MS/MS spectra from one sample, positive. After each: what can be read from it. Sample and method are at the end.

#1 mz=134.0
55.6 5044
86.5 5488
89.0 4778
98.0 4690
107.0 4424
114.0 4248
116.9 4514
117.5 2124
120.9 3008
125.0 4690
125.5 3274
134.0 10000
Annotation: Likely inorganic or metal-containing ion. This scan alone may not settle the call. (p = 0.58). Retention time: 16.4 min.

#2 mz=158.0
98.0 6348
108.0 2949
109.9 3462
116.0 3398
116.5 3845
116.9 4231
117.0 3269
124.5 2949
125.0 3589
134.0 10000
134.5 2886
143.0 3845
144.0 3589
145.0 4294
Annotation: Likely inorganic or metal-containing ion. This scan alone may not settle the call. (p = 0.59). Retention time: 26.9 min.

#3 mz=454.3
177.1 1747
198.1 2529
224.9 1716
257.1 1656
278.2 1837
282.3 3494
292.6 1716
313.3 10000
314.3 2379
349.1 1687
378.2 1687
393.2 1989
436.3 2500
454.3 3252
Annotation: Best ion formula, uncertain: C21H45NO7P+. This scan alone may not settle the call. Retention time: 33.0 min.

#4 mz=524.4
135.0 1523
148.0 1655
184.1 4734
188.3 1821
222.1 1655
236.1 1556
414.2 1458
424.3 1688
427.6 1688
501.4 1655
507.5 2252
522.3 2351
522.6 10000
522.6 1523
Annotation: Best ion formula, uncertain: C26H55NO7P+. This scan alone may not settle the call. Retention time: 38.5 min.

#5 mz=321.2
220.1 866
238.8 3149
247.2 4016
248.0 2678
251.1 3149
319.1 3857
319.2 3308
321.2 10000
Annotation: Best ion formula, uncertain: C18H34NaO3+. Another ion of the same compound would help confirm this. Retention time: 38.6 min.

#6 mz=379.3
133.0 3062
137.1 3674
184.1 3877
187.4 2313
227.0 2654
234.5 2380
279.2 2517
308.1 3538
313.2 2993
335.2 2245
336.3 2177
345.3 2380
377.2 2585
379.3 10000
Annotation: Best ion formula, uncertain: C21H40NaO4+. Another ion of the same compound would help confirm this. Retention time: 42.7 min.

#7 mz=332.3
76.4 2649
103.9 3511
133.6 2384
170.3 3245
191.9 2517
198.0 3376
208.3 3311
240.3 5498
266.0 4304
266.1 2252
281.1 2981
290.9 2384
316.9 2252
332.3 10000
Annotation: Composition C23H42N+; not identified further. This scan alone may not settle the call. Retention time: 43.4 min.

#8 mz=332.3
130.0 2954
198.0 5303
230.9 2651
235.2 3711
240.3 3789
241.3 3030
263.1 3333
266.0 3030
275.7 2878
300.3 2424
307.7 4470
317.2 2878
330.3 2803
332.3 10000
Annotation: Best ion formula, uncertain: C23H42N+. This scan alone may not settle the call. Retention time: 43.8 min.

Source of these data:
Organism: Mus musculus
MS platform: maXis
Material: intestine
Study: Autism MIA mouse model 20140808
